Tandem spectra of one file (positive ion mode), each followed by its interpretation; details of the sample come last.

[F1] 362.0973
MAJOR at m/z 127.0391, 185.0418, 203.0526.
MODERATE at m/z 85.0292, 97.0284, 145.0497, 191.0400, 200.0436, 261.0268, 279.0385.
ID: Neutral losses: C6H10O5 to 200.0436. Fragments with one fitting formula: 127.0391 C6H7O3+, 85.0292 C4H5O2+. No confident formula. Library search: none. It comes off at 0.3 min.

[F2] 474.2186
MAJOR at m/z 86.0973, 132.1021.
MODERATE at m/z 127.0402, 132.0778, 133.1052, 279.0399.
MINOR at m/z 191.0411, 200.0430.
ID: Fragments with one fitting formula: 132.1021 C6H14NO2+, 86.0973 C5H12N+. Often a marker: 86.0973 (leucine or isoleucine immonium); isomers are possible. No confident formula. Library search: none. It comes off at 0.4 min.

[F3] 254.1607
MAJOR at m/z 167.1179 [C9H15N2O+ loss of C2H5N3O], 195.1124 [C10H15N2O2+ loss of CH5N3].
MODERATE at m/z 98.0601 [C5H8NO+ loss of C6H12N4O], 125.0712 [C6H9N2O+ loss of C5H11N3O], 196.1148, 254.1617 [precursor].
MINOR at m/z 194.1290.
ID: Tentatively Verpacamide A, NC(N)=NCCCC1NC(=O)C2CCCN2C1=O or a related isomer (C11H19N5O2, [M+H]+). Class: Carboxylic acids and derivatives. It comes off at 0.4 min.
Chance of each structure for C11H19N5O2 [M+H]+: Verpacamide A, NC(N)=NCCCC1NC(=O)C2CCCN2C1=O, p=0.68; none of these, p=0.32

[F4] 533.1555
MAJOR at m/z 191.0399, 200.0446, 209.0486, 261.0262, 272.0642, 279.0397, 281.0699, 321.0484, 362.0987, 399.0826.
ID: Neutral losses: C12H20O10 to 209.0486. Tentative formulas, best first: C20H29N4O11S+ (94% of fragment height). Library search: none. It comes off at 0.4 min.

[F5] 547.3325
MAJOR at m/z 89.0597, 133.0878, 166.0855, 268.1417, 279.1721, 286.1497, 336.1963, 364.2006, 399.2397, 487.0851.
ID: Ion formula probably C24H51O13+. Another ion of the same compound would help confirm this. It comes off at 3.6 min.

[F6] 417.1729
MAJOR at m/z 417.1735 [precursor].
MODERATE at m/z 273.1298 [C11H22NaO6+ loss of C6H8O4], 355.1738 [C16H28NaO7+ loss of CH2O3].
MINOR at m/z 127.0421, 149.0142, 257.0463, 287.0732 [C10H16NaO8+ loss of C7H14O2], 307.1030 [C12H19O9+ loss of C5H11NaO], 356.1774, 357.1547 [C17H25O8+ loss of H5NaO2].
ID: [M+Na]+ of C17H30O10; probably CCCC(C)OC1OC(COC(=O)CC(C)(O)CC(=O)O)C(O)C(O)C1O or a near isomer. It comes off at 3.7 min.
Chance of each structure for C17H30O10 [M+Na]+: CCCC(C)OC1OC(COC(=O)CC(C)(O)CC(=O)O)C(O)C(O)C1O, p=0.70; none of these, p=0.30

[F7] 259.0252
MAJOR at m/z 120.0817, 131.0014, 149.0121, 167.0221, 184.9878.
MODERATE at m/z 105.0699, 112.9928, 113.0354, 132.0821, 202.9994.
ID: Reads as metal adduct ion. It comes off at 4.1 min.

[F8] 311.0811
MAJOR at m/z 92.0499 [C6H6N+ (*c1ccc(N)cc1)], 108.0445 [C6H6NO+], 156.0115 [C6H6NO2S+ (*S(=O)(=O)c1ccc(N)cc1)], 156.0770 [C6H10N3O2+ (*Nc1cc(OC)nc(OC)n1)].
MODERATE at m/z 154.0612 [C6H8N3O2+ (*Nc1cc(OC)nc(OC)n1)], 155.0688, 173.0585, 218.0232 [C6H8N3O4S+ (*S(=O)(=O)Nc1cc(OC)nc(OC)n1)], 245.1035 [C12H13N4O2+ loss of H2O2S], 311.0809 [precursor].
ID: [M+H]+ of C12H14N4O4S, probably Sulfadimethoxine, COc1cc(NS(=O)(=O)c2ccc(N)cc2)nc(OC)n1. It comes off at 4.1 min.
Chance of each structure for C12H14N4O4S [M+H]+: Sulfadimethoxine, COc1cc(NS(=O)(=O)c2ccc(N)cc2)nc(OC)n1, p=0.79; sulphamoprine, COc1cc(OC)nc(NS(=O)(=O)c2ccc(N)cc2)n1, p=0.09; Sulfadoxine, COc1ncnc(NS(=O)(=O)c2ccc(N)cc2)c1OC, p=0.05; none of these, p=0.07

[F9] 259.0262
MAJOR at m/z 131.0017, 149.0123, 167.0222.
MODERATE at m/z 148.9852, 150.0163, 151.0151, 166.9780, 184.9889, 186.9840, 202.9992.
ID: Reads as metal adduct ion. It comes off at 4.8 min.

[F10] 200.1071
MAJOR at m/z 108.0443 [C6H6NO+ loss of C7H8], 109.0524 [C6H7NO+•], 200.1072 [precursor].
MODERATE at m/z 81.0349, 106.0651 [C7H8N+ loss of C6H6O], 107.0741, 185.0839.
MINOR at m/z 110.0570, 167.0732, 168.0566.
ID: Tentatively 3-(4-methylanilino)phenol, Cc1ccc(Nc2cccc(O)c2)cc1 or a related isomer (C13H13NO, [M+H]+). It comes off at 5.3 min.

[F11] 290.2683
MAJOR at m/z 242.2484 [C15H32NO+ loss of CH4O2], 290.2689 [precursor].
MODERATE at m/z 88.0758 [C4H10NO+], 118.0869 [C5H12NO2+ loss of C11H24O], 122.0806 [C4H12NO3+ loss of C12H24], 243.2514.
MINOR at m/z 186.0898.
ID: Likely formula C16H35NO3 ([M+H]+, ion C16H36NO3+). It comes off at 5.5 min.
Chance of each structure for C16H35NO3 [M+H]+: N,N-bis(2-hydroxyethyl)dodecan-1-amine oxide, CCCCCCCCCCCC[N+]([O-])(CCO)CCO, p=0.46; none of these, p=0.54

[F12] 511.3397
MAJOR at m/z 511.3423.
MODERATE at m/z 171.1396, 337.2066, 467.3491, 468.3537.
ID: Ion formula probably C30H48NaO5+. Another ion of the same compound would help confirm this. It comes off at 5.8 min.

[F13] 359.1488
MAJOR at m/z 133.0644 [C9H9O+], 176.0844, 177.0544 [C10H9O3+ loss of C10H14O3], 179.0695 [C10H11O3+ loss of C10H12O3], 193.0858 [C11H13O3+ loss of C9H10O3], 208.1082.
MODERATE at m/z 161.0592 [C10H9O2+ loss of C10H14O4], 165.0904 [C10H13O2+ loss of C10H10O4], 177.0896, 194.0925.
ID: Likely formula C20H22O6 ([M+H]+, ion C20H23O6+). It comes off at 5.9 min.
Chance of each structure for C20H22O6 [M+H]+: COc1cc(C2Oc3cc(C(C)=O)ccc3OC2C)cc(OC)c1OC (in silico), p=0.15; none of these, p=0.85

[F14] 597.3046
MAJOR at m/z 337.2740 [C21H37O3+], 338.2773.
MODERATE at m/z 155.0108 [C3H8O5P+], 173.0210 [C3H10O6P+], 261.0357, 263.2373 [C18H31O+].
MINOR at m/z 95.0861, 98.9834 [H4O4P+], 335.0742 [C9H20O11P+].
ID: A weak lead: LPI 18:2, C27H49O12P, [M+H]+. It comes off at 6.3 min.

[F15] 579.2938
MAJOR at m/z 155.0101 [C3H8O5P+], 263.2372 [C18H31O+], 337.2724 [C21H37O3+].
MODERATE at m/z 95.0867, 98.9855, 175.1490 [C13H19+], 245.2284, 264.2359, 317.0632 [C9H18O10P+], 338.2695.
ID: Ion formula probably C27H48O11P+. It comes off at 6.3 min.

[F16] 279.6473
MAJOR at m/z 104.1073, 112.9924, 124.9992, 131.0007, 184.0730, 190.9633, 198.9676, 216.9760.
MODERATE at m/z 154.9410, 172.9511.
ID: No confident formula. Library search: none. It comes off at 6.5 min.

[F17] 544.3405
MAJOR at m/z 104.1072 [C5H14NO+], 184.0731 [C5H15NO4P+], 544.3410 [precursor].
MODERATE at m/z 185.0771, 483.2495, 484.2520.
MINOR at m/z 86.0967, 124.9999 [C2H6O4P+], 146.9809, 526.3312.
ID: Probably LPC 20:4, C28H50NO7P, as [M+H]+. It comes off at 6.5 min.

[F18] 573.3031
MAJOR at m/z 313.2729 [C19H37O3+].
MODERATE at m/z 155.0104 [C3H8O5P+], 239.2388, 314.2773.
MINOR at m/z 98.9852, 173.0227, 261.0348.
ID: Probably LPI 16:0, C25H49O12P, as [M+H]+. It comes off at 6.5 min.

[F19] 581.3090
MAJOR at m/z 155.0106 [C3H8O5P+], 265.2512, 339.2885 [C21H39O3+].
MODERATE at m/z 98.9852 [H4O4P+], 121.1005 [C9H13+], 135.1169 [C10H15+], 247.2435 [C18H31+], 340.2911.
MINOR at m/z 184.0710, 317.0668.
ID: A weak lead: LPI 18:1, C27H51O12P, [M+H-H2O]+. It comes off at 6.7 min.

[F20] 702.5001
MAJOR at m/z 227.2006 [C14H27O2+].
MODERATE at m/z 133.0858 [C6H13O3+], 228.2041, 573.4878, 574.4902.
MINOR at m/z 89.0602, 177.1117, 702.4973 [precursor].
ID: [M+NH4]+ of C34H68O13; probably CCCCCCCCCCCC(=O)OCCOCCOCCOCCOCCOCCOCCOCCOCCOCCOCCO or a near isomer. It comes off at 7.1 min.
Chance of each structure for C34H68O13 [M+NH4]+: CCCCCCCCCCCC(=O)OCCOCCOCCOCCOCCOCCOCCOCCOCCOCCOCCO, p=0.73; none of these, p=0.27

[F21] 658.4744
MAJOR at m/z 227.2005 [C14H27O2+].
MODERATE at m/z 133.0853 [C6H13O3+], 228.2036.
MINOR at m/z 89.0620, 177.1100, 227.1689.
ID: [M+NH4]+ of C32H64O12; probably CCCCCCCCCCCC(=O)OCCOCCOCCOCCOCCOCCOCCOCCOCCOCCO or a near isomer. Class: Fatty Acyls. It comes off at 7.2 min.
Chance of each structure for C32H64O12 [M+NH4]+: CCCCCCCCCCCC(=O)OCCOCCOCCOCCOCCOCCOCCOCCOCCOCCO, p=0.75; none of these, p=0.25

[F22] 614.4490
MAJOR at m/z 227.2005 [C14H27O2+].
MODERATE at m/z 228.2039.
MINOR at m/z 133.0864 [C6H13O3+].
ID: Tentatively CCCCCCCCCCCC(=O)OCCOCCOCCOCCOCCOCCOCCOCCOCCO or a related isomer (C30H60O11, [M+NH4]+). It comes off at 7.2 min.
Chance of each structure for C30H60O11 [M+NH4]+: CCCCCCCCCCCC(=O)OCCOCCOCCOCCOCCOCCOCCOCCOCCO, p=0.68; none of these, p=0.32

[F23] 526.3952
MAJOR at m/z 184.0734 [C9H12O4+•], 227.2008 [C14H27O2+].
MODERATE at m/z 228.2043.
ID: [M+NH4]+ of C26H52O9; probably CCCCCCCCCCCC(=O)OCCOCCOCCOCCOCCOCCOCCO or a near isomer. It comes off at 7.2 min.
Chance of each structure for C26H52O9 [M+NH4]+: CCCCCCCCCCCC(=O)OCCOCCOCCOCCOCCOCCOCCO, p=0.71; none of these, p=0.29

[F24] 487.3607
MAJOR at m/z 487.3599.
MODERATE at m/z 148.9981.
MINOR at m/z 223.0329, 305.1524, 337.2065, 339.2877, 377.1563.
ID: The ion is C25H52NaO7+. Another ion of the same compound would help confirm this. It comes off at 7.8 min.

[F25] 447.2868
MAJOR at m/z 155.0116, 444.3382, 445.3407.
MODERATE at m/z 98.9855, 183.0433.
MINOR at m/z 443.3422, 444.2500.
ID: Ion formula probably C23H44O6P+. Another ion of the same compound would help confirm this. Much of the strong signal is not assigned to this ion. It comes off at 7.8 min.

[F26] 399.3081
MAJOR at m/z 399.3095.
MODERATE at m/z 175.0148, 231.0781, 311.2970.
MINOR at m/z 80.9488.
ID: The ion is C21H44NaO5+. Another ion of the same compound would help confirm this. It comes off at 7.9 min.

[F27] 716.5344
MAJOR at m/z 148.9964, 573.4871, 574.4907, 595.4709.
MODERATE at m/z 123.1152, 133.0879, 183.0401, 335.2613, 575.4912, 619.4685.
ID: No confident formula. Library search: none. It comes off at 8.1 min.

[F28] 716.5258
MAJOR at m/z 148.9974, 573.4882 [C37H65O4+ loss of C2H10NO4P], 574.4922, 595.4696 [C32H68O7P+ loss of C7H7NO].
MODERATE at m/z 95.0870, 183.0425 [C5H12O5P+], 261.2227 [C18H29O+], 313.2723, 335.2581 [C21H35O3+], 575.4964.
ID: Ion formula probably C39H75NO8P+. It comes off at 8.8 min.
Chance of each structure for C39H71O8P [M+NH4]+: CCC=CCC=CCC=CCCCCCCCC(=O)OC(COC(=O)CCCCCCCCCCCCCCC)COP(=O)(O)OCC, p=0.30; none of these, p=0.70

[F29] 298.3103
MAJOR at m/z 298.3105 [precursor].
MODERATE at m/z 102.0916 [C5H12NO+ loss of C14H28], 256.2640 [C16H34NO+ loss of C3H6], 257.2665.
MINOR at m/z 116.1071 [C6H14NO+ loss of C13H26].
ID: Tentatively N-ethylheptadecanamide, CCCCCCCCCCCCCCCCC(=O)NCC or a related isomer (C19H39NO, [M+H]+). It comes off at 8.9 min.

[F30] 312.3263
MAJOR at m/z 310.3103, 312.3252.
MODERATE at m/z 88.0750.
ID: Likely formula C20H41NO ([M+H]+, ion C20H42NO+). It comes off at 9.1 min.

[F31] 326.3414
MAJOR at m/z 256.2639 [C16H34NO+ loss of C5H10], 326.3424 [precursor].
MODERATE at m/z 233.8985, 257.2671, 261.8957.
ID: [M+H]+ of C21H43NO; probably amylamine-C16:0, CCCCCCCCCCCCCCCC(=O)NCCCCC or a near isomer. It comes off at 9.2 min.
Chance of each structure for C21H43NO [M+H]+: amylamine-C16:0, CCCCCCCCCCCCCCCC(=O)NCCCCC, p=0.24; N-pentan-3-ylhexadecanamide, CCCCCCCCCCCCCCCC(=O)NC(CC)CC, p=0.04; none of these, p=0.72

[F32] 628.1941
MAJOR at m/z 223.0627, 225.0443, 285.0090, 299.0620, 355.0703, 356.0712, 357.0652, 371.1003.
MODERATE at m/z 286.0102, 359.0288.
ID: Reads as siloxane background ion. It comes off at 9.2 min.

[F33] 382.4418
MAJOR at m/z 382.4416 [precursor].
MINOR at m/z 92.0564, 186.2219 [C12H28N+ loss of C14H28].
ID: Ion formula probably C26H56N+. This scan alone may not settle the call. It comes off at 9.2 min.

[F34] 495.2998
MAJOR at m/z 495.3005 [precursor].
MINOR at m/z 362.1925 [C27H24N+ loss of C6H15NO2], 363.2002 [C27H25N+•], 419.2615 [C31H33N+•].
ID: [M]+ of C33H39N2O2; best candidate, uncertain: Cc1ccc(-c2ccc3c(c2)C=C(C(=O)Nc2ccc(C[N+](C)(C)C4CCOCC4)cc2)CCC3)cc1. This scan alone may not settle the call. It comes off at 9.4 min.
Chance of each structure for C33H39N2O2 [M]+: Cc1ccc(-c2ccc3c(c2)C=C(C(=O)Nc2ccc(C[N+](C)(C)C4CCOCC4)cc2)CCC3)cc1, p=0.60; none of these, p=0.40

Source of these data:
Source given for the study: food metagenome
Acquired on: maXis
Preparation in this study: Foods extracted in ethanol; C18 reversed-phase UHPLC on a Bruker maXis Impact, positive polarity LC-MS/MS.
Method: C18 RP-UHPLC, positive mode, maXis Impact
Extract: ethanol
Material: food
Dose: 10x dilution
Project: FOOD Project - Plate 1
Keywords: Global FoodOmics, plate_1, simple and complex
